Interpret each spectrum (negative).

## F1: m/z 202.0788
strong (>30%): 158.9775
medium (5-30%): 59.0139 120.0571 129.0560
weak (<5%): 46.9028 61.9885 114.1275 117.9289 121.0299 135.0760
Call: No confident match or formula. Elutes at 1.3 min. CE 77.

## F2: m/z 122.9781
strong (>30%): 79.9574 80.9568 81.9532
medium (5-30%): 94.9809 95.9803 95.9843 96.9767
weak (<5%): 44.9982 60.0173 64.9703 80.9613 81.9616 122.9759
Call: Reads as inorganic or metal-containing ion. Elutes at 1.5 min. CE 77.

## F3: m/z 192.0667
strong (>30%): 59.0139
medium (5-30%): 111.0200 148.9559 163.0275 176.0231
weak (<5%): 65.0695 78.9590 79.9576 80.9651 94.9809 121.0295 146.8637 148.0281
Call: Low-mass fragments fit 59.0139 C2H3O2-. The spectrum may be mixed. Elutes at 1.9 min. CE 77.

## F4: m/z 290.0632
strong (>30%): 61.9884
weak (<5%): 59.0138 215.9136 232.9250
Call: Formula candidates: C9H12N3O8-, score 0.89. Elutes at 2.2 min. CE 77.

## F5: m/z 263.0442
strong (>30%): 61.9884 111.0200 [C4H3N2O2-]
medium (5-30%): 111.0156 121.0296 [C7H5O2-] 141.1654 165.0558 [C9H9O3-] 178.2121 189.9241
Call: The ion is C9H12ClN2O5-. This scan alone may not settle the call. Elutes at 2.3 min. CE 77.

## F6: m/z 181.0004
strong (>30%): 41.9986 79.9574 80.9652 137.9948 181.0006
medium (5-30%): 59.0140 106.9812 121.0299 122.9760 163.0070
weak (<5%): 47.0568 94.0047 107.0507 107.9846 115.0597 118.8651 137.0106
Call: Precursor loses HNCO to 137.9948. Low-mass fragments fit 59.0140 C2H3O2-. Elutes at 2.5 min. CE 77.

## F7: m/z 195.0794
strong (>30%): 78.9591 [O3P-] 91.0401 153.0323 [C4H10O4P-]
medium (5-30%): 59.0139 89.0244 195.0791 [C7H16O4P- (precursor)]
weak (<5%): 71.0139 137.9867
Call: C7H16O4P-; most likely C7H17O4P as [M-H]-. No structure assigned. Likely class: Organic phosphoric acids and derivatives. This scan alone may not settle the call. The spectrum may be mixed. Elutes at 3.0 min. CE 77.
Structure candidates for C7H17O4P [M-H]-, most likely first: 2-methylpropyl propan-2-yl hydrogen phosphate, CC(C)COP(=O)(O)OC(C)C: 0.31; butyl propan-2-yl hydrogen phosphate, CCCCOP(=O)(O)OC(C)C: 0.05; none of these: 0.64

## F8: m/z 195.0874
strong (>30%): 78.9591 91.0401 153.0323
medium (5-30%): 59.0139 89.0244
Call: The ion is C7H15O6-. This scan alone may not settle the call. Some main peaks are unassigned, so the spectrum may be mixed. Elutes at 3.0 min. CE 77.

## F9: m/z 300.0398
strong (>30%): 96.9601 [HO4S-] 138.9707 [C2H3O5S-] 198.9917 [C4H7O7S-] 300.0394 [C8H14NO9S- (precursor)]
medium (5-30%): 59.0138 [C2H3O2-] 79.9574 80.9651 [HO3S-] 122.0725 180.9813 [C4H5O6S-]
weak (<5%): 61.9883 74.0247 75.0636 87.0088 [C3H3O3-] 100.0405 [C4H6NO2-] 101.0245 [C4H5O3-] 119.9468 150.0558 178.0509 279.9497 289.0119
Call: [M-H]- of C8H15NO9S; best candidate, uncertain: N-Acetylglucosamine 6-sulfate, CC(=O)NC1C(O)OC(COS(=O)(=O)O)C(O)C1O. Likely class: Organooxygen compounds. Elutes at 3.2 min. CE 77.
Structure candidates for C8H15NO9S [M-H]-, most likely first: N-Acetylglucosamine 6-sulfate, CC(=O)NC1C(O)OC(COS(=O)(=O)O)C(O)C1O: 0.69; N-Acetylgalactosamine 6-sulfate, CC(=O)NC(C=O)C(O)C(O)C(O)COS(=O)(=O)O: 0.03; none of these: 0.28

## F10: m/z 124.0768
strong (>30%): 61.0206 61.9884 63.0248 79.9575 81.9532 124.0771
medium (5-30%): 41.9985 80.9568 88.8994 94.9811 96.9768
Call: Best ion formula, uncertain: C7H10NO-. The spectrum may be mixed. Elutes at 3.7 min. CE 77.

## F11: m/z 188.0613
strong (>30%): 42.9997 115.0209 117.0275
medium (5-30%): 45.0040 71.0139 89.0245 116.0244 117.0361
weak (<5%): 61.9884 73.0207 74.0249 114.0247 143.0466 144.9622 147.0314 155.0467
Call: Unassigned. The spectrum may be mixed. Elutes at 4.5 min. CE 77.

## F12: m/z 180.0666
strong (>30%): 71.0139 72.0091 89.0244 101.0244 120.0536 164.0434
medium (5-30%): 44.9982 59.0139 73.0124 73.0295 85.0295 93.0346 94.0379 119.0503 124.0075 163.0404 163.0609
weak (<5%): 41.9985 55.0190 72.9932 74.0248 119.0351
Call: The ion is C9H10NO3-. Some main peaks are unassigned, so the spectrum may be mixed. Elutes at 5.7 min. CE 77.

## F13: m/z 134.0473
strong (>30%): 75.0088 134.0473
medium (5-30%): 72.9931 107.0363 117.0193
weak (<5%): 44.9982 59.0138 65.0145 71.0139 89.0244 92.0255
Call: The ion is C5H4N5-. Elutes at 5.8 min. CE 77.

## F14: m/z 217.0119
strong (>30%): 61.9883 135.0299 [C4H7O5-]
medium (5-30%): 75.0087 [C2H3O3-] 117.0366
weak (<5%): 59.0139 [C2H3O2-] 72.9931 101.9810 117.0197 138.0171 171.9284
Call: Best ion formula, uncertain: C4H10O8P-. This ion alone may not settle the call. Elutes at 5.8 min. CE 77.

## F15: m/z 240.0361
strong (>30%): 61.9883
medium (5-30%): 54.9919 59.0140 [C2H3O2-] 62.0393 100.0039 [C3H2NO3-] 110.0317 129.0934 155.0464
Call: Best ion formula, uncertain: C6H10NO9-. Elutes at 5.9 min. CE 77.

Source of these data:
Species: Mus musculus
Instrument: Thermo orbitrap exploris 240
Preparation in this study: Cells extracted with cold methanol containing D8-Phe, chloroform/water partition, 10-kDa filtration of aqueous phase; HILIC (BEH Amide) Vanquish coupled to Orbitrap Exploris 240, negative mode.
Material: differentiated brown adipocytes
Time: 24 h
Treatment: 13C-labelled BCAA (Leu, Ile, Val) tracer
Genotype: control (empty vector)
Sample: Cell
Data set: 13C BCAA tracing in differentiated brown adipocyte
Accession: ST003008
